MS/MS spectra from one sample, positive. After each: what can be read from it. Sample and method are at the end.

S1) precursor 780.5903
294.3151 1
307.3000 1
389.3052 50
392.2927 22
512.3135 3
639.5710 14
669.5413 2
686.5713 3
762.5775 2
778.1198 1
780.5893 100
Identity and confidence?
A weak lead: PE O-40:5, C45H82NO7P, [M+H]+. Eluted at 7.7 min.
Assigned peaks: 780.5893: C45H83NO7P+ precursor; 762.5775: C45H81NO6P+; 639.5710: C43H75O3+; 512.3135: C27H47NO6P+; 392.2927: C20H43NO4P+; 389.3052: C25H41O3+

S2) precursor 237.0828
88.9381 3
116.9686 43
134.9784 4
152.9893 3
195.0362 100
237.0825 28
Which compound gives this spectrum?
Reads as calcium adduct ion (CaC8H21O3S+). Eluted at 7.4 min.

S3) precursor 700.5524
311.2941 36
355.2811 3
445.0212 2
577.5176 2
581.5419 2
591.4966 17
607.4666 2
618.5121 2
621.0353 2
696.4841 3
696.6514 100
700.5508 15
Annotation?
Ion formula probably C43H74NO6+. A better scan would help confirm this. Some main peaks are unassigned, so the spectrum may be mixed. Eluted at 7.9 min.

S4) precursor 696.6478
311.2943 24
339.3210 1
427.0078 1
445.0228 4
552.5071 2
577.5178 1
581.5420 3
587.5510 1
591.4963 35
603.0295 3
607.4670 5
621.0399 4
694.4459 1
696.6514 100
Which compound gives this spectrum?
Reads as inorganic or metal-containing ion. A better scan would help confirm this. Eluted at 7.9 min.

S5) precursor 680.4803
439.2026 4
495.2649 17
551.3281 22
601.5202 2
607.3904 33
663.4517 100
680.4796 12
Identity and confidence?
[M+NH4]+ of C42H63O4P, probably Tris(2,4-di-tert-butylphenyl)phosphate, CC(C)(C)c1ccc(OP(=O)(Oc2ccc(C(C)(C)C)cc2C(C)(C)C)Oc2ccc(C(C)(C)C)cc2C(C)(C)C)c(C(C)(C)C)c1. Class: Organic phosphoric acids and derivatives. Eluted at 7.6 min.
Assigned peaks: 680.4796: C42H67NO4P+ precursor; 663.4517: C42H64O4P+; 607.3904: C38H56O4P+; 551.3281: C34H48O4P+; 495.2649: C30H40O4P+
Possible structures for C42H63O4P [M+NH4]+ (probability): Tris(2,4-di-tert-butylphenyl)phosphate, CC(C)(C)c1ccc(OP(=O)(Oc2ccc(C(C)(C)C)cc2C(C)(C)C)Oc2ccc(C(C)(C)C)cc2C(C)(C)C)c(C(C)(C)C)c1 0.73; tris(3,5-ditert-butylphenyl) phosphate, CC(C)(C)c1cc(OP(=O)(Oc2cc(C(C)(C)C)cc(C(C)(C)C)c2)Oc2cc(C(C)(C)C)cc(C(C)(C)C)c2)cc(C(C)(C)C)c1 0.04; something else 0.23

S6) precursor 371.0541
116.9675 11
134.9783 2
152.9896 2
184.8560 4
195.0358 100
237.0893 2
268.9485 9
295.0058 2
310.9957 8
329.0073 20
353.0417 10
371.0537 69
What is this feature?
Reads as metal adduct ion. Eluted at 7.6 min.

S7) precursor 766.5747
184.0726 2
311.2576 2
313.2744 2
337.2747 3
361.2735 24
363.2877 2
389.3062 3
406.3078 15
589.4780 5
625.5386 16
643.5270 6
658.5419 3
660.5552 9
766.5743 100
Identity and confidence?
Composition C44H81NO7P+; not identified further. A better scan would help confirm this. Eluted at 7.5 min.
Assigned peaks: 766.5743: C44H81NO7P+ precursor; 589.4780: C37H66O3P+; 406.3078: C21H45NO4P+; 389.3062: C25H41O3+; 361.2735: C23H37O3+; 337.2747: C21H37O3+; 313.2744: C19H37O3+; 311.2576: C19H35O3+; 184.0726: C5H15NO4P+

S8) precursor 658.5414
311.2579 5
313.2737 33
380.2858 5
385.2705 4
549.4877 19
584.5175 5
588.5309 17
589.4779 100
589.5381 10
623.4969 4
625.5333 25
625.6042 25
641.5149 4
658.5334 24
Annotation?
Ion formula probably C41H72NO5+. Eluted at 7.5 min.

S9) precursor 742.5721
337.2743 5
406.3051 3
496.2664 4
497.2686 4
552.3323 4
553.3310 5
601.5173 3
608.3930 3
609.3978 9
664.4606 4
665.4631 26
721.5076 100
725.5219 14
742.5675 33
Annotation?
Ion formula probably C42H81NO7P+. Some main peaks are unassigned, so the spectrum may be mixed. Eluted at 7.6 min.

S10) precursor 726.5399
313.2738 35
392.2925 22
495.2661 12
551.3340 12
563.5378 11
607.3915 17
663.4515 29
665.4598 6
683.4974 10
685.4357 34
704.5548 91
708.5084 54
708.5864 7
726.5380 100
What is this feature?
Composition C39H78NNaO7P+; not identified further. This ion alone may not settle the call. Eluted at 7.6 min.

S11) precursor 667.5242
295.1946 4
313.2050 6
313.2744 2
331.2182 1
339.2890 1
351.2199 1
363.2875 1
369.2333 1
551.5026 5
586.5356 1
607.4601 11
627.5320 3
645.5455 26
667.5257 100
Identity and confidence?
Composition C41H72NaO5+; not identified further. This ion alone may not settle the call. Eluted at 7.8 min.

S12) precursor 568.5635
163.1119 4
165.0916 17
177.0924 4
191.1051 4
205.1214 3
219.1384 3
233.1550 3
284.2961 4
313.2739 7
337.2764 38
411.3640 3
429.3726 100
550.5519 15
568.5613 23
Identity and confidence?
Ion formula probably C36H74NO3+. Some main peaks are unassigned, so the spectrum may be mixed. Eluted at 7.6 min.

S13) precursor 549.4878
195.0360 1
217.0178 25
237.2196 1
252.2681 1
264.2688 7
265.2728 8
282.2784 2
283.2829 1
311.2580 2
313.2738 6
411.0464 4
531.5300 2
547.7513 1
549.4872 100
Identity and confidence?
Composition C35H65O4+; not identified further. This ion alone may not settle the call. Eluted at 7.5 min.

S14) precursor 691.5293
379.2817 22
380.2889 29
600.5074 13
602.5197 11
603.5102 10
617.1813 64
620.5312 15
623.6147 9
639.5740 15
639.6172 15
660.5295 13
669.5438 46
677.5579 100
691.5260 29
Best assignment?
Ion formula probably C43H72NaO5+. This ion alone may not settle the call. Some main peaks are unassigned, so the spectrum may be mixed. Eluted at 7.7 min.

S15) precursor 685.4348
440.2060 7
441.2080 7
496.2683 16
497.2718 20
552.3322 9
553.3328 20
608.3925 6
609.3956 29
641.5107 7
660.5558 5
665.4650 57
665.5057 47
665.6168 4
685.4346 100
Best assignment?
Composition C42H63NaO4P+; not identified further. A better scan would help confirm this. Eluted at 7.6 min.

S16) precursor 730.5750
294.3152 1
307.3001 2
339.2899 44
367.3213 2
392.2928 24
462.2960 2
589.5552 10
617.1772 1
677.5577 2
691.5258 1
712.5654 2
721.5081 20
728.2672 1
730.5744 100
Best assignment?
A weak lead: PE O-36:2, C41H80NO7P, [M+H]+. Eluted at 7.7 min.
Assigned peaks: 730.5744: C41H81NO7P+ precursor; 589.5552: C39H73O3+; 462.2960: C23H45NO6P+; 392.2928: C20H43NO4P+; 367.3213: C23H43O3+; 339.2899: C21H39O3+

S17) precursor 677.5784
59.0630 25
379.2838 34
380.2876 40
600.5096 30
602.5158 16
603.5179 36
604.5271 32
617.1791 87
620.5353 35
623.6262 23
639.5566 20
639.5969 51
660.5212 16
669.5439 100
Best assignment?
Reads as inorganic or metal-containing ion. Eluted at 7.7 min.

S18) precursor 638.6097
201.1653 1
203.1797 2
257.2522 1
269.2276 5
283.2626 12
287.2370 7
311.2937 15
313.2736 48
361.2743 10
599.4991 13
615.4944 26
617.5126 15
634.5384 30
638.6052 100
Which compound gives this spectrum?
Ion formula probably C40H80NO4+. Eluted at 7.5 min.

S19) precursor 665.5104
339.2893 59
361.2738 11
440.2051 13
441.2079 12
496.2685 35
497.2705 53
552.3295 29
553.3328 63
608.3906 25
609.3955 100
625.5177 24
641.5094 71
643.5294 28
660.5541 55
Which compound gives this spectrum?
Ion formula probably C41H70NaO5+. Eluted at 7.6 min.

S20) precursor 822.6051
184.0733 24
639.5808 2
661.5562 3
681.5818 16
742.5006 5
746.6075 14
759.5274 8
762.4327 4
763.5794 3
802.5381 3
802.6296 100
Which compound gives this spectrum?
Ion formula probably C47H85NO8P+. A better scan would help confirm this. Eluted at 7.6 min.

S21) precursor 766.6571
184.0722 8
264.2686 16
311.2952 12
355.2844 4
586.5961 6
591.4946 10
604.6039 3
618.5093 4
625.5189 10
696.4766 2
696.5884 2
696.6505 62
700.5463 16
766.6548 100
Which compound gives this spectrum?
Probably HexCer 40:1;O2, C46H89NO8, as [M+H-H2O]+. Eluted at 7.9 min.
Assigned peaks: 766.6548: C46H88NO7+ precursor; 696.6505: C43H86NO5+; 604.6039: C40H78NO2+; 586.5961: C40H76NO+; 355.2844: C21H39O4+; 311.2952: C20H39O2+; 264.2686: C18H34N+; 184.0722: C9H12O4+•

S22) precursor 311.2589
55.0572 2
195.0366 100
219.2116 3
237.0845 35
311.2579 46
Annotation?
Composition C19H35O3+; not identified further. May be an in-source fragment. Some main peaks are unassigned, so the spectrum may be mixed. Eluted at 7.4 min.

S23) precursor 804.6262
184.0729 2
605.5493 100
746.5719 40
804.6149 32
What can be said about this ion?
Ion formula probably C46H88NNaO6P+. This ion alone may not settle the call. Eluted at 7.4 min.

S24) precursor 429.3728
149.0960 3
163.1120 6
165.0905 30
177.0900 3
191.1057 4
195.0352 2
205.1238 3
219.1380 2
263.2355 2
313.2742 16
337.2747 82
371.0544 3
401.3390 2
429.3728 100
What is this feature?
Composition C29H49O2+; not identified further. A better scan would help confirm this. Eluted at 7.6 min.

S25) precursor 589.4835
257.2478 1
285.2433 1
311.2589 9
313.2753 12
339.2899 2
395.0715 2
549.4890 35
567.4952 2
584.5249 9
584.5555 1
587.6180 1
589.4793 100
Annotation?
Formula candidates: C37H65O5+ (60% of fragment height). The first would be C37H64O5 as [M+H]+. Under C37H65O5+: assigned ions: 339.2899 C21H39O3+, 313.2753 C19H37O3+, 311.2589 C19H35O3+. Eluted at 7.5 min.

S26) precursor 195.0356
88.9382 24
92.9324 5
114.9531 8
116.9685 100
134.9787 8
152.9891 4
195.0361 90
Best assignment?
Reads as inorganic or metal-containing ion. Eluted at 7.4 min.

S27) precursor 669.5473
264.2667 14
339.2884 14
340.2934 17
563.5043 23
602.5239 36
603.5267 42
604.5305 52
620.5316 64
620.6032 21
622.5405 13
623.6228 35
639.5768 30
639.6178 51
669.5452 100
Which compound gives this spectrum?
Ion formula probably C43H73O5+. A better scan would help confirm this. Some main peaks are unassigned, so the spectrum may be mixed. Eluted at 7.7 min.

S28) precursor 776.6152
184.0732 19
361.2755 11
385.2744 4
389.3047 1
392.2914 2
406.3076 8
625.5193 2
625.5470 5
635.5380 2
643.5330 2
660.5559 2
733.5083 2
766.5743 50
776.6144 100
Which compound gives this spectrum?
Ion formula probably C43H87NO8P+. A better scan would help confirm this. Eluted at 7.5 min.

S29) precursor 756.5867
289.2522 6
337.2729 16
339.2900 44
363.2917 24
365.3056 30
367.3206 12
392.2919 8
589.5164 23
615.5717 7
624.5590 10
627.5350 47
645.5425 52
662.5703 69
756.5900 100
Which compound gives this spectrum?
Ion formula probably C43H83NO7P+. A better scan would help confirm this. Eluted at 7.8 min.
Assigned peaks: 756.5900: C43H83NO7P+ precursor; 627.5350: C41H71O4+; 615.5717: C41H75O3+; 392.2919: C20H43NO4P+; 367.3206: C23H43O3+; 365.3056: C23H41O3+; 339.2900: C21H39O3+; 337.2729: C21H37O3+; 289.2522: C20H33O+

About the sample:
Source: Rattus norvegicus
Preparation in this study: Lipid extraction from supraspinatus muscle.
Study design: Rats received bilateral rotator cuff tears of the supraspinatus muscle. Muscle lipidomes were profiled at 0, 10, 30 and 60 days after surgery to follow changes over time.
Sample: material: supraspinatus muscle; health: rotator cuff tear; time: 30 days after surgery; setting: right shoulder
Dataset: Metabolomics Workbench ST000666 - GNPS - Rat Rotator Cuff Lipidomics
